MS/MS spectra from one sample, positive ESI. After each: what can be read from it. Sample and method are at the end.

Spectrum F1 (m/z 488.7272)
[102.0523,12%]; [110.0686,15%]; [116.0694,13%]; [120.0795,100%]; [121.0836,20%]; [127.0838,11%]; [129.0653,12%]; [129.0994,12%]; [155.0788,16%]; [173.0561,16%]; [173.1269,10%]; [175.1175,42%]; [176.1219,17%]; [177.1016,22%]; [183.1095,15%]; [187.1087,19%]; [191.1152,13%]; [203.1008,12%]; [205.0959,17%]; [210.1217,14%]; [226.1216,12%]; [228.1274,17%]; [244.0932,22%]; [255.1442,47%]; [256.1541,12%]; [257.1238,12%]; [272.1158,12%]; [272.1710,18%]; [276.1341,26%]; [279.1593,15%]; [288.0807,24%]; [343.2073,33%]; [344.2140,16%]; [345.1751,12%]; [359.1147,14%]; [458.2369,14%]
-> Fragments with one fitting formula: 129.0653 C5H9N2O2+, 116.0694 C5H10NO2+. Retention 2.5 min.

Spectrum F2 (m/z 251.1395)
[99.0602,6%]; [103.0526,26%]; [104.0563,8%]; [110.0705,8%]; [118.0609,9%]; [120.0799,100%]; [121.0812,14%]; [137.0266,5%]; [144.9591,5%]; [148.0382,6%] C8H6NO2+; [149.0807,5%]; [154.0175,5%]; [158.0523,7%]; [159.0491,6%]; [161.0767,5%]; [163.0453,5%]; [165.0387,5%]; [168.0643,5%] C8H10NO3+ loss of C5H9N; [169.0602,5%] C7H9N2O3+ loss of C6H10; [172.0325,5%]; [175.1243,9%]; [180.1089,7%]; [182.0547,5%]; [184.0770,5%]; [189.0461,5%]; [192.1344,6%]; [201.0854,7%]; [203.0281,6%]; [206.0269,5%]; [209.1438,6%]; [209.9591,5%]; [216.0734,5%]; [216.1347,5%]; [226.0419,7%]; [230.0813,5%]; [234.1521,9%]
-> Tentative composition C13H19N2O3+. Retention 2.5 min.

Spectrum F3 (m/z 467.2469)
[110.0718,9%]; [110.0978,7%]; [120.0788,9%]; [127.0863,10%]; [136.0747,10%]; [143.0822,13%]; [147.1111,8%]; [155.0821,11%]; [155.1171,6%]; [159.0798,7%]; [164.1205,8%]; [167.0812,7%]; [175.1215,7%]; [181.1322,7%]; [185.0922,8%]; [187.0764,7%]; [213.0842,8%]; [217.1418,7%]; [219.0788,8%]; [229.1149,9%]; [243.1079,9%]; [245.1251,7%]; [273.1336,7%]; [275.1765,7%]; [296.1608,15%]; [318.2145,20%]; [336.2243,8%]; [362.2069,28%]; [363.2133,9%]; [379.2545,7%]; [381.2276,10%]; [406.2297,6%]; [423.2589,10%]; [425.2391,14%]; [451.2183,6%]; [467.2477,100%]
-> Not annotated. Retention 2.5 min.

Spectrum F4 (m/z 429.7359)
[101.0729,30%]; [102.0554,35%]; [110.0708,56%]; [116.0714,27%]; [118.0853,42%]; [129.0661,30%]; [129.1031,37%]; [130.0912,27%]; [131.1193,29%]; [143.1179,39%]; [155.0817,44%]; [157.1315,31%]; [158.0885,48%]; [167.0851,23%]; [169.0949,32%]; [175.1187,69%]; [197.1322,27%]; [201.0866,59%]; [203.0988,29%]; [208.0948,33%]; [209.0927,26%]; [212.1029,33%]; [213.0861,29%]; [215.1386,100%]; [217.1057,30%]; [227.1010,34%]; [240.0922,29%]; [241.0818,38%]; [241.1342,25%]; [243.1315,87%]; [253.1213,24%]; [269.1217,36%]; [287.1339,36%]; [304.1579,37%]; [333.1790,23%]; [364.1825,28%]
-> Fragments with one fitting formula: 143.1179 C7H15N2O+, 118.0853 C5H12NO2+, 102.0554 C4H8NO2+. Retention 2.5 min.

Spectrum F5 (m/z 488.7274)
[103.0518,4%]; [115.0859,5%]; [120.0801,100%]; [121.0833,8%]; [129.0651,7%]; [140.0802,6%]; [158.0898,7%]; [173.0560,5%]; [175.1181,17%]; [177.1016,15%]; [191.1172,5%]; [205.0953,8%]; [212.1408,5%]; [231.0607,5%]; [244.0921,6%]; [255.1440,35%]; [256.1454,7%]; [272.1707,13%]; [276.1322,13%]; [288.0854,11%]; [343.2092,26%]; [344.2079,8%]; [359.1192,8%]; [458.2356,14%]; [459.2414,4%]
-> Fragments with one fitting formula: 129.0651 C5H9N2O2+. Retention 2.5 min.

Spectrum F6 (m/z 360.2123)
[102.0538,23%] C4H8NO2+; [110.0714,11%] C5H8N3+; [111.0476,7%]; [114.0416,7%]; [115.0847,11%]; [118.0854,11%] C5H12NO2+; [120.0803,14%]; [129.0643,16%] C5H9N2O2+; [129.1044,11%]; [130.0850,10%] C6H12NO2+; [136.0761,10%] C8H10NO+; [141.0654,9%] C6H9N2O2+; [143.1154,7%]; [151.0553,7%]; [152.1085,7%]; [158.0878,8%]; [159.0875,12%]; [166.1039,11%]; [170.1176,21%] C9H16NO2+; [173.0582,7%] C11H9O2+; [173.1273,8%] C8H17N2O2+; [175.1162,13%]; [182.1274,8%] C9H16N3O+; [195.0957,7%] C6H15N2O5+; [197.1275,88%] C10H17N2O2+; [198.1303,9%]; [199.0810,8%]; [213.0927,7%]; [215.1381,100%] C10H19N2O3+; [216.0930,11%]; [216.1426,23%]; [217.0858,10%] C13H13O3+; [225.1202,9%]; [231.1706,16%] C11H23N2O3+; [288.1320,7%]; [354.1238,7%]
-> Tentative composition C16H30N3O6+. Retention 2.6 min.

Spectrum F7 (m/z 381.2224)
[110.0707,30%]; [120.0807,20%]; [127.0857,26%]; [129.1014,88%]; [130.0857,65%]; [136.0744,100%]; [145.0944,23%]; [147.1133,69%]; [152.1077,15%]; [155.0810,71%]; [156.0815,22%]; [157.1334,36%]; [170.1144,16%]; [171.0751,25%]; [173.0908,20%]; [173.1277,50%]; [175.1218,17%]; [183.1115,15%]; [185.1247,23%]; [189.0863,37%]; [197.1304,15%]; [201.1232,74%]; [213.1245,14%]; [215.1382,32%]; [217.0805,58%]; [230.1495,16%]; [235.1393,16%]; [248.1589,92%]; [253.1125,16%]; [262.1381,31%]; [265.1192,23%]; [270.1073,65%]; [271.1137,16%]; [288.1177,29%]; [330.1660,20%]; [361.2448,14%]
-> Fragments with one fitting formula: 173.0908 C7H13N2O3+, 171.0751 C7H11N2O3+, 157.1334 C8H17N2O+. Retention 2.6 min.

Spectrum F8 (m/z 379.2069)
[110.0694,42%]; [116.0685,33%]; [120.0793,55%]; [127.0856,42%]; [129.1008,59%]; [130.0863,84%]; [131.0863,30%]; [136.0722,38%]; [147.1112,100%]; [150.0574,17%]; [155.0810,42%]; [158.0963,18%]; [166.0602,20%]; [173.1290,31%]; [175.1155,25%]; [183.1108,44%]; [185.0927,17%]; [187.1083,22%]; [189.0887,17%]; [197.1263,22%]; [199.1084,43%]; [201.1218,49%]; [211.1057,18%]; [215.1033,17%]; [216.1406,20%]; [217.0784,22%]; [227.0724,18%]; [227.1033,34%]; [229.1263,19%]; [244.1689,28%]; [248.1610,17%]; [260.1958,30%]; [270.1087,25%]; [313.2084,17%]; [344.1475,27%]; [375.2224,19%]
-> Fragments with one fitting formula: 158.0963 C11H12N+, 147.1112 C6H15N2O2+, 130.0863 C6H12NO2+. Retention 2.7 min.

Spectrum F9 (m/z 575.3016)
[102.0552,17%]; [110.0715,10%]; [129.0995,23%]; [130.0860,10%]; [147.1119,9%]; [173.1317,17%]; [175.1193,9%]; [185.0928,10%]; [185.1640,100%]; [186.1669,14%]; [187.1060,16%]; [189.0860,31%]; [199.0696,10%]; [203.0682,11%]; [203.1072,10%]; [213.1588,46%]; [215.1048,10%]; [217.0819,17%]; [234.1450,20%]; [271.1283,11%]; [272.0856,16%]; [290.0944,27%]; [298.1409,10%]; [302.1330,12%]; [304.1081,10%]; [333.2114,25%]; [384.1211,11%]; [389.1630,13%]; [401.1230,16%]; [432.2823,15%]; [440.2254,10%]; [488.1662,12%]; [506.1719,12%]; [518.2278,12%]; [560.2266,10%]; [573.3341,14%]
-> Fragments with one fitting formula: 173.1317 C13H17+, 147.1119 C6H15N2O2+, 130.0860 C6H12NO2+, 102.0552 C4H8NO2+. Retention 2.7 min.

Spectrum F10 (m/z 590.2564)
[110.0704,100%] C5H8N3+; [111.0733,11%]; [129.1009,26%]; [130.0860,11%] C6H12NO2+; [156.0755,17%] C6H10N3O2+; [173.0892,11%]; [173.1250,10%]; [181.0574,12%]; [181.1036,8%]; [192.0793,10%] C14H10N+; [199.0690,25%]; [203.1016,11%] C8H15N2O4+; [209.1007,12%] C8H17O6+; [216.0956,8%]; [217.0830,14%] C9H9N6O+; [224.1045,9%]; [226.1496,9%] C6H20N5O4+; [227.1022,10%]; [228.1320,15%]; [242.1130,8%]; [244.1318,8%] C15H18NO2+; [260.1214,8%]; [267.1064,9%]; [270.1086,20%]; [285.1339,9%]; [288.1204,15%]; [303.1443,71%]; [304.1460,20%]; [374.1749,9%]; [397.1811,15%] C16H25N6O6+; [398.1880,9%]; [425.1749,28%] C17H25N6O7+; [443.1774,8%]; [443.2055,8%]; [572.2578,9%]; [590.2520,43%] C26H36N7O9+ (precursor)
-> Ion C26H36N7O9+, likely [M+H]+ of C26H35N7O9; structure open. Likely class: Polypeptides. This scan alone may not settle the call. Retention 2.7 min.
Chance of each structure for C26H35N7O9 [M+H]+: CC(NC(=O)C(CO)NC(=O)C(N)CCC(=O)O)C(=O)NC(Cc1cnc[nH]1)C(=O)NC(Cc1ccccc1)C(=O)O (in silico) 0.17; something else 0.83

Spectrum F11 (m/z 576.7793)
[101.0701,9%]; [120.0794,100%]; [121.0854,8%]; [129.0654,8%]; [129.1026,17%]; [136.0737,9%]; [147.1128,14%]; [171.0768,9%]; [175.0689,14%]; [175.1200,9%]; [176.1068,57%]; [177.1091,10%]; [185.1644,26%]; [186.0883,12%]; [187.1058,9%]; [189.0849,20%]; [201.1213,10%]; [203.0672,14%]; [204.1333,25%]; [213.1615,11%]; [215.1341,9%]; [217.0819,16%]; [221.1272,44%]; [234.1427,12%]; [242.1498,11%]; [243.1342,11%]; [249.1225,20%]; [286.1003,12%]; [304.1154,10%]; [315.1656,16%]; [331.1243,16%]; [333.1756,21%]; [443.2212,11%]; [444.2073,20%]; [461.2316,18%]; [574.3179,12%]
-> Fragments with one fitting formula: 101.0701 C4H9N2O+. Retention 2.8 min.

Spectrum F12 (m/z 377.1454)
[110.0707,7%] C5H8N3+; [120.0810,6%]; [136.0766,6%]; [158.0871,4%]; [172.0856,16%] C10H10N3+; [175.1193,5%]; [185.0938,4%]; [198.0667,11%]; [200.0812,11%] C11H10N3O+; [201.1230,9%] C9H17N2O3+; [216.0761,11%] C11H10N3O2+; [227.0959,5%]; [243.0876,100%] C12H11N4O2+ from *n1c2nc(=O)[nH]c(=O)c-2nc2cc(C)c(C)cc21; [244.0888,11%]; [359.1359,7%] C17H19N4O5+ loss of H2O; [377.1443,37%] C17H21N4O6+ (precursor)
-> [M+H]+ of C17H20N4O6, probably Riboflavin, Cc1cc2nc3c(=O)[nH]c(=O)nc-3n(CC(O)C(O)C(O)CO)c2cc1C. Retention 2.8 min.
Chance of each structure for C17H20N4O6 [M+H]+: Riboflavin, Cc1cc2nc3c(=O)[nH]c(=O)nc-3n(CC(O)C(O)C(O)CO)c2cc1C 0.89; something else 0.11

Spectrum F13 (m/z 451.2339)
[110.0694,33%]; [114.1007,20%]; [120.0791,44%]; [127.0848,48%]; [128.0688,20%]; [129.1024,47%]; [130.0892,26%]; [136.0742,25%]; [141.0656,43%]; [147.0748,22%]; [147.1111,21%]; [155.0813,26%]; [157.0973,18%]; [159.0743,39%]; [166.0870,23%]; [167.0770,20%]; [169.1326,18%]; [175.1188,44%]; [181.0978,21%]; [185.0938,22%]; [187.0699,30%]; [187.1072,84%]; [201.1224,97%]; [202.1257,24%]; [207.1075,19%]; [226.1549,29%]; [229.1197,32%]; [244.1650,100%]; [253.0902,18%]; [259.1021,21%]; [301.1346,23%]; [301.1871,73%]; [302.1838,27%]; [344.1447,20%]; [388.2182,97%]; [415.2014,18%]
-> Fragments with one fitting formula: 147.1111 C6H15N2O2+, 147.0748 C5H11N2O3+. Retention 2.8 min.

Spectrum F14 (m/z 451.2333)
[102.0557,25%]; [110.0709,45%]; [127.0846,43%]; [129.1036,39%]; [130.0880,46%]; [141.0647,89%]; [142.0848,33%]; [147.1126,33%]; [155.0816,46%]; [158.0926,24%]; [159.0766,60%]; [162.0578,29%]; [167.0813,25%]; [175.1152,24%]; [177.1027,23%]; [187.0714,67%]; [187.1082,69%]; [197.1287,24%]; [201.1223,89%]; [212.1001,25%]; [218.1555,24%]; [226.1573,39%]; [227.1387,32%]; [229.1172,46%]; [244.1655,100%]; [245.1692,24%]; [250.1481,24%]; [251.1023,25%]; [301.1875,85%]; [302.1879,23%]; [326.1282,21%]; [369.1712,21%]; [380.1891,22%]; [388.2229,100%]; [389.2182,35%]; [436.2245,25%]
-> Fragments with one fitting formula: 141.0647 C6H9N2O2+. Tentative formulas, best first: C25H31N4O4+ (83% of fragment height). Retention 2.8 min.

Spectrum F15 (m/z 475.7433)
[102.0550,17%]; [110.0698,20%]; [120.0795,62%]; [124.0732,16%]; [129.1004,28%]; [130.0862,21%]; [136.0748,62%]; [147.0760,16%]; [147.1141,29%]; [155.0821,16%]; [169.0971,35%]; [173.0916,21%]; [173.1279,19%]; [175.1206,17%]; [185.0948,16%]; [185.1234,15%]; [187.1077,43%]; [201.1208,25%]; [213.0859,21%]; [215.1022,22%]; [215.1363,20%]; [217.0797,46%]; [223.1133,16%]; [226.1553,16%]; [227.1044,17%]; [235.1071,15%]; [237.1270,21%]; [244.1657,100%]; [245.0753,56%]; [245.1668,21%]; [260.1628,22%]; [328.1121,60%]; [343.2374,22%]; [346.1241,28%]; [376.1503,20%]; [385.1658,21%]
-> Fragments with one fitting formula: 130.0862 C6H12NO2+, 102.0550 C4H8NO2+. Retention 2.8 min.

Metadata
Sample origin: Mus musculus
MS platform: maXis
Preparation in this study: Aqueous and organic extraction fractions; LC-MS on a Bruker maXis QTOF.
Extract: aqueous
Title: Mouse dataset
